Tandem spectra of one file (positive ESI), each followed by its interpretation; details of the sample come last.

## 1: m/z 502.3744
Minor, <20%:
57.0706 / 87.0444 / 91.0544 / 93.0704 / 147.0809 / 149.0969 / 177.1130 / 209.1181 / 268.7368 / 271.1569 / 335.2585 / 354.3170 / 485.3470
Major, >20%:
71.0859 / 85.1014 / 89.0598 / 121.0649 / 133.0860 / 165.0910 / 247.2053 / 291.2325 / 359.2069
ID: [M+NH4]+ of C27H48O7; a weak lead is CCCCCCCCCc1ccc(OCCOCCOCCOCCOCCOCCO)cc1 or something close to it. Class: Benzene and substituted derivatives. Estimated probability 0.51. RT = 11.4 min.
Peak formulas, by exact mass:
485.3470 C27H49O7+ loss of NH3
359.2069 C18H31O7+ loss of C9H21N
247.2053 C17H27O+
209.1181 C12H17O3+
165.0910 C10H13O2+
147.0809 C10H11O+
121.0649 C8H9O+
93.0704 C7H9+
91.0544 C7H7+
87.0444 C4H7O2+
85.1014 C6H13+
71.0859 C5H11+
57.0706 C4H9+
Ranked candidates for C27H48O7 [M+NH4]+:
0.21 CCCCCCC(C)(C)c1ccc(OCCOCCOCCOCCOCCOCCO)cc1
0.14 CCCCCCCCCc1ccc(OCCOCCOCCOCCOCCOCCO)cc1
0.65 not listed

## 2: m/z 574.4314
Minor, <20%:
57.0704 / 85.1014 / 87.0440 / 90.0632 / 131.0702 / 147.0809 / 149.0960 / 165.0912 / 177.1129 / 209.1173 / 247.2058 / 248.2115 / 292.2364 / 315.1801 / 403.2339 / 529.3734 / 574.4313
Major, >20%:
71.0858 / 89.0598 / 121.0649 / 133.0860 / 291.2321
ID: [M+NH4]+ of C31H56O8; a weak lead is CCCCCCCCCc1ccc(OCCOCCOCCOCCOCCOCCOCCOCC)cc1 or something close to it. Estimated probability 0.51. RT = 11.3 min.
Peak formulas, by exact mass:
574.4313 precursor
529.3734 C29H53O8+ loss of C2H7N
403.2339 C20H35O8+ loss of C11H25N
291.2321 C19H31O2+
247.2058 C17H27O+
209.1173 C12H17O3+
165.0912 C10H13O2+
147.0809 C10H11O+
131.0702 C6H11O3+
121.0649 C8H9O+
87.0440 C4H7O2+
85.1014 C6H13+
71.0858 C5H11+
57.0704 C4H9+

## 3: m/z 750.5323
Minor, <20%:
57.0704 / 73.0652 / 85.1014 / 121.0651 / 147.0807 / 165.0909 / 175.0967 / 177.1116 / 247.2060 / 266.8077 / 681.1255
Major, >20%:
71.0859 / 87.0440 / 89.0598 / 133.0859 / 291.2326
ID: Small ions: 133.0859 C6H13O3+, 121.0651 C8H9O+, 89.0598 C4H9O2+, 87.0440 C4H7O2+, 85.1014 C6H13+, 73.0652 C4H9O+, 71.0859 C5H11+, 57.0704 C4H9+. Commonly read as 133.0859 (polyethylene glycol unit), 89.0598 (polyethylene glycol unit), though other structures fit. RT = 11.3 min

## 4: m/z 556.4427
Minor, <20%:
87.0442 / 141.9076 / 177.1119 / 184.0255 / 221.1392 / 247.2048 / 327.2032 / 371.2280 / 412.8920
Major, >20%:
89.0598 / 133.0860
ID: Likely Octaethylene glycol monododecyl ether, CCCCCCCCCCCCOCCOCCOCCOCCOCCOCCOCCOCCO or a close isomer (C28H58O9, [M+NH4]+). Class: Organooxygen compounds. Estimated probability 0.74. RT = 11.4 min.
Peak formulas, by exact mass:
371.2280 C16H35O9+ loss of C12H27N
177.1119 C8H17O4+
133.0860 C6H13O3+
89.0598 C4H9O2+
Ranked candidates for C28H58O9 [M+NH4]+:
0.74 Octaethylene glycol monododecyl ether, CCCCCCCCCCCCOCCOCCOCCOCCOCCOCCOCCOCCO
0.26 not listed

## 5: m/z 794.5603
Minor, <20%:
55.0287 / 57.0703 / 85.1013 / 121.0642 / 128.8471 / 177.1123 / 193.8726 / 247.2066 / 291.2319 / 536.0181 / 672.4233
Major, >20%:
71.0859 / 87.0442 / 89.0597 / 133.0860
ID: Small ions: 133.0860 C6H13O3+, 89.0597 C4H9O2+, 87.0442 C4H7O2+, 85.1013 C6H13+, 71.0859 C5H11+, 57.0703 C4H9+, 55.0287 C2H3N2+. Commonly read as 133.0860 (polyethylene glycol unit), 89.0597 (polyethylene glycol unit), though other structures fit. RT = 11.3 min

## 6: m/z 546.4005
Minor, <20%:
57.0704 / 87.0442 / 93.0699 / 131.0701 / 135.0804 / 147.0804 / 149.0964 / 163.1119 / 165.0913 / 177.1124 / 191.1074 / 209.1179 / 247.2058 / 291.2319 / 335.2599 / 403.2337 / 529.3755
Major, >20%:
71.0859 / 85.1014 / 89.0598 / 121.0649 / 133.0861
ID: [M+NH4]+ of C29H52O8; a weak lead is CCCCCCCCCc1ccc(OCCOCCOCCOCCOCCOCCOCCO)cc1 or something close to it. Estimated probability 0.52. RT = 11.3 min.
Peak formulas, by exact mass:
403.2337 C20H35O8+ loss of C9H21N
291.2319 C19H31O2+
247.2058 C17H27O+
209.1179 C12H17O3+
165.0913 C10H13O2+
149.0964 C10H13O+
147.0804 C10H11O+
121.0649 C8H9O+
87.0442 C4H7O2+
85.1014 C6H13+
71.0859 C5H11+
57.0704 C4H9+
Ranked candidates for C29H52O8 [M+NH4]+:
0.22 CCCCCCCCCc1ccc(OCCOCCOCCOCCOCCOCCOCCO)cc1
0.18 CCCCCCC(C)(C)c1ccc(OCCOCCOCCOCCOCCOCCOCCO)cc1
0.60 not listed

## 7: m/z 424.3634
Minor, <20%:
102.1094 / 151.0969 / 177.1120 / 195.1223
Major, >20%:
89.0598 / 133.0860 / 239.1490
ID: Likely Laureth-5, CCCCCCCCCCCCOCCOCCOCCOCCOCCO or a close isomer (C22H46O6, [M+NH4]+). Estimated probability 0.78. RT = 11.4 min.
Peak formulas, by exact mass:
239.1490 C10H23O6+ loss of C12H27N
151.0969 C6H15O4+
Ranked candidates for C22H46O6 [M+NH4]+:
0.49 Laureth-5, CCCCCCCCCCCCOCCOCCOCCOCCOCCO
0.17 CCCCCCCCCCC(C)OCCOCCOCCOCCOCCO
0.09 CCCCCCCCCC(CC)OCCOCCOCCOCCOCCO
0.04 CCCCCCCC(CCCC)OCCOCCOCCOCCOCCO
0.21 not listed

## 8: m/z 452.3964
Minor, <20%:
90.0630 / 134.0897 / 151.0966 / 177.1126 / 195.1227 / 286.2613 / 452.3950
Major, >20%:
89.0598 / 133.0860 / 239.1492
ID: Likely CCCCCCCCCCCCCCOCCOCCOCCOCCOCCO or a close isomer (C24H50O6, [M+NH4]+). Class: Organooxygen compounds. Estimated probability 0.74. RT = 11.4 min.
Peak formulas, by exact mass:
452.3950 precursor
239.1492 C10H23O6+
195.1227 C8H19O5+
151.0966 C6H15O4+
Ranked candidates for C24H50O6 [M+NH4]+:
0.74 CCCCCCCCCCCCCCOCCOCCOCCOCCOCCO
0.26 not listed

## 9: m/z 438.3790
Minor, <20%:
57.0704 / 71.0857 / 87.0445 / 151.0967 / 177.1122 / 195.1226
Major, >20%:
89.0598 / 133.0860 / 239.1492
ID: Ion C23H52NO6+, likely [M+NH4]+ of C23H48O6; structure open. Class: Organooxygen compounds. Estimated probability 0.89. RT = 11.7 min.
Peak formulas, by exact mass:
239.1492 C10H23O6+ loss of C13H29N
195.1226 C8H19O5+
151.0967 C6H15O4+
Ranked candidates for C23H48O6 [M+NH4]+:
0.20 2-[2-[2-[2-(2-tridecoxyethoxy)ethoxy]ethoxy]ethoxy]ethanol, CCCCCCCCCCCCCOCCOCCOCCOCCOCCO
0.11 CCCCCCCCCCCC(C)OCCOCCOCCOCCOCCO (in silico)
0.69 not listed

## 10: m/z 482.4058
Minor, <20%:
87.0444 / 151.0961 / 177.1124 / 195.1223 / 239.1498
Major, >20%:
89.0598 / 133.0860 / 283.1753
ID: Ion C25H56NO7+, likely [M+NH4]+ of C25H52O7; structure open. Estimated probability 0.89. RT = 11.6 min.
Peak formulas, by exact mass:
283.1753 C12H27O7+ loss of C13H29N
239.1498 C10H23O6+
195.1223 C8H19O5+
Ranked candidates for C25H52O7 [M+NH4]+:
0.27 CCCCCCCCCCCCCOCCOCCOCCOCCOCCOCCO
0.08 CCCCCCCCCCCC(C)OCCOCCOCCOCCOCCOCCO (in silico)
0.65 not listed

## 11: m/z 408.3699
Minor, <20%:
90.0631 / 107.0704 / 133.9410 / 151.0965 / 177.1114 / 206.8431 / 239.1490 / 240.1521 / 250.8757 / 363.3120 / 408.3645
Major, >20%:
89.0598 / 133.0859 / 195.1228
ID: Ion C22H50NO5+, likely [M+NH4]+ of C22H46O5; structure open. Class: Organooxygen compounds. Estimated probability 0.84. RT = 11.4 min.
Peak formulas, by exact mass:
408.3645 precursor
195.1228 C8H19O5+
Ranked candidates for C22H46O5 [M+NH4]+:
0.30 2-[2-[2-(2-tetradecoxyethoxy)ethoxy]ethoxy]ethanol, CCCCCCCCCCCCCCOCCOCCOCCOCCO
0.03 CCCCCCCCCCCCC(C)OCCOCCOCCOCCO (in silico)
0.67 not listed

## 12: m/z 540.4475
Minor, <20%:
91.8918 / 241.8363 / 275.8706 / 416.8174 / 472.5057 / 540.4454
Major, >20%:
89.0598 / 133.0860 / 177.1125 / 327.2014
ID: [M+NH4]+ of C28H58O8; a weak lead is CCCCCCCCCCCCCCOCCOCCOCCOCCOCCOCCOCCO or something close to it. Class: Organooxygen compounds. Estimated probability 0.60. RT = 11.4 min.
Peak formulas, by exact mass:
540.4454 precursor
327.2014 C14H31O8+
Ranked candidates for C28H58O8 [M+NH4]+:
0.60 CCCCCCCCCCCCCCOCCOCCOCCOCCOCCOCCOCCO
0.40 not listed

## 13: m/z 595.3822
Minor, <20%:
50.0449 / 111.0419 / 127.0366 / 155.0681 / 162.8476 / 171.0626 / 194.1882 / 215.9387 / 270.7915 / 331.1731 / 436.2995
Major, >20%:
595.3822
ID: [M+Na]+ of C31H56O9; a weak lead is CCCCCCCCCc1ccc(OCCOCCOCCOCCOCCOCCOCCOCCO)cc1 or something close to it. Class: Phenol ethers. Another ion of the same compound would help confirm this. Estimated probability 0.51. RT = 11.3 min.
Peak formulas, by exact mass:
595.3822 precursor
331.1731 C14H28NaO7+
171.0626 C6H12NaO4+
155.0681 C6H12NaO3+
127.0366 C4H8NaO3+
111.0419 C4H8NaO2+

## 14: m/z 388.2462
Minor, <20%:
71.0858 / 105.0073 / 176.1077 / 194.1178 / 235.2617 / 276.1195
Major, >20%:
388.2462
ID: Ion C21H35NNaO4+, likely [M+Na]+ of C21H35NO4; structure open. Another ion of the same compound would help confirm this. Estimated probability 0.77. RT = 11.6 min.
Peak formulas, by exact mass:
388.2462 precursor
194.1178 C11H16NO2+ loss of C10H19NaO2
176.1077 C11H14NO+
71.0858 C5H11+

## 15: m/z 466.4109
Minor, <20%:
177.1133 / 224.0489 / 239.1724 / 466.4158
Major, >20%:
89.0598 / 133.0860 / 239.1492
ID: Ion C25H56NO6+, likely [M+NH4]+ of C25H52O6; structure open. Estimated probability 0.89. RT = 11.7 min.
Peak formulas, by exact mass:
466.4158 precursor
239.1492 C10H23O6+
Ranked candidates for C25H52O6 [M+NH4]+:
0.29 CCCCCCCCCCCCCCCOCCOCCOCCOCCOCCO
0.06 CCCCCCCCCCCCCC(C)OCCOCCOCCOCCOCCO (in silico)
0.65 not listed

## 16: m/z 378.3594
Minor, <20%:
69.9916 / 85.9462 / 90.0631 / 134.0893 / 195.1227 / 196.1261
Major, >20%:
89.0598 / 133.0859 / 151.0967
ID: Tentative composition C21H48NO4+. Estimated probability 0.62. RT = 11.7 min.
Peak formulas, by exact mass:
151.0967 C6H15O4+
Ranked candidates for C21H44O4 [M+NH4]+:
0.47 2-[2-(2-pentadecoxyethoxy)ethoxy]ethanol, CCCCCCCCCCCCCCCOCCOCCOCCO
0.53 not listed

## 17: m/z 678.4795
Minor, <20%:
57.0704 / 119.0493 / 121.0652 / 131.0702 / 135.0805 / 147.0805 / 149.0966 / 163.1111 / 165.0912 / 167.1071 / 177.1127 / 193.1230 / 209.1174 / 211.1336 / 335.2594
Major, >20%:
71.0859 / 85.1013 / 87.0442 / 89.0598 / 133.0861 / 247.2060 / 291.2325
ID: [M+NH4]+ of C35H64O11; a weak lead is CCCCCCCCCc1ccc(OCCOCCOCCOCCOCCOCCOCCOCCOCCOCCO)cc1 or something close to it. Estimated probability 0.52. RT = 11.3 min.
Peak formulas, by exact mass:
291.2325 C19H31O2+
247.2060 C17H27O+
177.1127 C8H17O4+
165.0912 C10H13O2+
149.0966 C10H13O+
147.0805 C10H11O+
133.0861 C6H13O3+
131.0702 C6H11O3+
121.0652 C8H9O+
89.0598 C4H9O2+
87.0442 C4H7O2+
85.1013 C6H13+
71.0859 C5H11+
57.0704 C4H9+
Ranked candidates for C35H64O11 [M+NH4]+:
0.17 CCCCCCCCCc1ccc(OCCOCCOCCOCCOCCOCCOCCOCCOCCOCCO)cc1
0.14 CCCCCCC(C)(C)c1ccc(OCCOCCOCCOCCOCCOCCOCCOCCOCCOCCO)cc1
0.06 CC(C)CC(C)CC(C)c1ccc(OCCOCCOCCOCCOCCOCCOCCOCCOCCOCCO)cc1
0.63 not listed

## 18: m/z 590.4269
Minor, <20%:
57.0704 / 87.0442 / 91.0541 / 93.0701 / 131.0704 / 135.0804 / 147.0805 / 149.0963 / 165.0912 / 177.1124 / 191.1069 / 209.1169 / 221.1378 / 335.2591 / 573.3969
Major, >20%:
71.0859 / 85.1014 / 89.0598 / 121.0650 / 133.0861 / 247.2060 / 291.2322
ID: [M+NH4]+ of C31H56O9; a weak lead is CCCCCCCCCc1ccc(OCCOCCOCCOCCOCCOCCOCCOCCO)cc1 or something close to it. Estimated probability 0.52. RT = 11.3 min.
Peak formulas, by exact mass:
291.2322 C19H31O2+
247.2060 C17H27O+
209.1169 C12H17O3+
165.0912 C10H13O2+
149.0963 C10H13O+
147.0805 C10H11O+
135.0804 C9H11O+
121.0650 C8H9O+
87.0442 C4H7O2+
85.1014 C6H13+
71.0859 C5H11+
57.0704 C4H9+
Ranked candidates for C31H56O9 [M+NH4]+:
0.30 CCCCCCCCCc1ccc(OCCOCCOCCOCCOCCOCCOCCOCCO)cc1
0.20 CCCCCCC(C)(C)c1ccc(OCCOCCOCCOCCOCCOCCOCCOCCO)cc1
0.50 not listed

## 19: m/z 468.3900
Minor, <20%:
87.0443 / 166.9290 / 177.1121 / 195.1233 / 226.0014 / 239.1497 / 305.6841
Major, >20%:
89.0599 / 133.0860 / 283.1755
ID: Ion C24H54NO7+, likely [M+NH4]+ of C24H50O7; structure open. Class: Organooxygen compounds. Estimated probability 0.84. RT = 11.4 min.
Peak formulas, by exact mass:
283.1755 C12H27O7+ loss of C12H27N
Ranked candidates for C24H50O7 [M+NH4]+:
0.38 Hexaethylene glycol monododecyl ether, CCCCCCCCCCCCOCCOCCOCCOCCOCCOCCO
0.05 CCCCCCCCCCC(C)OCCOCCOCCOCCOCCOCCO (in silico)
0.57 not listed

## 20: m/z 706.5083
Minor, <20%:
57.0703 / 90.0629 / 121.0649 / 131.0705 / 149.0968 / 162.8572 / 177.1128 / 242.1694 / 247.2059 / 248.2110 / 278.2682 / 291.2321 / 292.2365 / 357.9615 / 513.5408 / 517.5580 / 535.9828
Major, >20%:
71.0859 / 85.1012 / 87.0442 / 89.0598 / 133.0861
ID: [M+NH4]+ of C37H68O11; a weak lead is CCCCCCCCCc1ccc(OCCOCCOCCOCCOCCOCCOCCOCCOCCOCCOCC)cc1 or something close to it. Estimated probability 0.52. RT = 11.3 min.
Peak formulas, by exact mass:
291.2321 C19H31O2+
247.2059 C17H27O+
149.0968 C10H13O+
131.0705 C6H11O3+
121.0649 C8H9O+
87.0442 C4H7O2+
85.1012 C6H13+
71.0859 C5H11+
57.0703 C4H9+
Ranked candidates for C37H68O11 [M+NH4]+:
0.23 CCCCCCCCCc1ccc(OCCOCCOCCOCCOCCOCCOCCOCCOCCOCCOCC)cc1
0.04 CCCCCCCCCCCc1ccc(OCCOCCOCCOCCOCCOCCOCCOCCOCCOCCO)cc1 (in silico)
0.73 not listed

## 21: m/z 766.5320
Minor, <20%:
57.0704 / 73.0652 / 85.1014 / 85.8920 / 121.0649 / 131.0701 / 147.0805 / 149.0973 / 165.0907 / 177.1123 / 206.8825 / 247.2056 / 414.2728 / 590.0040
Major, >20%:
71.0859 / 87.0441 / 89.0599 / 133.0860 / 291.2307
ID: [M+NH4]+ of C39H72O13; a weak lead is CCCCCCCCCc1ccc(OCCOCCOCCOCCOCCOCCOCCOCCOCCOCCOCCOCCO)cc1 or something close to it. Class: Phenol ethers. Estimated probability 0.53. RT = 11.3 min.
Peak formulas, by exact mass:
247.2056 C17H27O+
177.1123 C8H17O4+
165.0907 C10H13O2+
147.0805 C10H11O+
133.0860 C6H13O3+
131.0701 C6H11O3+
121.0649 C8H9O+
89.0599 C4H9O2+
87.0441 C4H7O2+
85.1014 C6H13+
73.0652 C4H9O+
71.0859 C5H11+
57.0704 C4H9+
Ranked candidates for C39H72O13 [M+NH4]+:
0.34 CCCCCCCCCc1ccc(OCCOCCOCCOCCOCCOCCOCCOCCOCCOCCOCCOCCO)cc1
0.10 CCCCCCC(C)(C)c1ccc(OCCOCCOCCOCCOCCOCCOCCOCCOCCOCCOCCOCCO)cc1
0.06 CCC(C)CCC(CC)c1ccc(OCCOCCOCCOCCOCCOCCOCCOCCOCCOCCOCCOCCO)cc1
0.03 CCCCC(CCCC)c1ccc(OCCOCCOCCOCCOCCOCCOCCOCCOCCOCCOCCOCCO)cc1
0.47 not listed

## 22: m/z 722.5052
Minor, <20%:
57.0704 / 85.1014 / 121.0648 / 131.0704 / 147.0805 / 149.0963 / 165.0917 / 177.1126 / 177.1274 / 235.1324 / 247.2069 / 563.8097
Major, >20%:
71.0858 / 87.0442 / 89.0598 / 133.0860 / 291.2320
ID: [M+NH4]+ of C37H68O12; a weak lead is CCCCCCCCCc1ccc(OCCOCCOCCOCCOCCOCCOCCOCCOCCOCCOCCO)cc1 or something close to it. Estimated probability 0.53. RT = 11.3 min.
Peak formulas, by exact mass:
291.2320 C19H31O2+
177.1126 C8H17O4+
165.0917 C10H13O2+
147.0805 C10H11O+
133.0860 C6H13O3+
131.0704 C6H11O3+
121.0648 C8H9O+
89.0598 C4H9O2+
87.0442 C4H7O2+
85.1014 C6H13+
71.0858 C5H11+
57.0704 C4H9+
Ranked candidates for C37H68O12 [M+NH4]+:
0.37 CCCCCCCCCc1ccc(OCCOCCOCCOCCOCCOCCOCCOCCOCCOCCOCCO)cc1
0.11 CCCCCCC(C)(C)c1ccc(OCCOCCOCCOCCOCCOCCOCCOCCOCCOCCOCCO)cc1
0.06 CCC(C)CCC(CC)c1ccc(OCCOCCOCCOCCOCCOCCOCCOCCOCCOCCOCCO)cc1
0.46 not listed

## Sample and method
Source: Bacteroides thetaiotaomicron
Acquired on: Q Exactive
Preparation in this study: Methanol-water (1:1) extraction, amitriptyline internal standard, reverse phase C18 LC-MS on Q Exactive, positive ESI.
Extract: methanol-water (1:1)
Dose: 10 uL
Time: 24 h
Treatment: phloretin
Material: culture supernatant
Method: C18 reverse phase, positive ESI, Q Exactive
Strain: VPI-5482
Medium: diluted BHI
Setting: anaerobic
Project: Bacteroides thetaiotaomicron
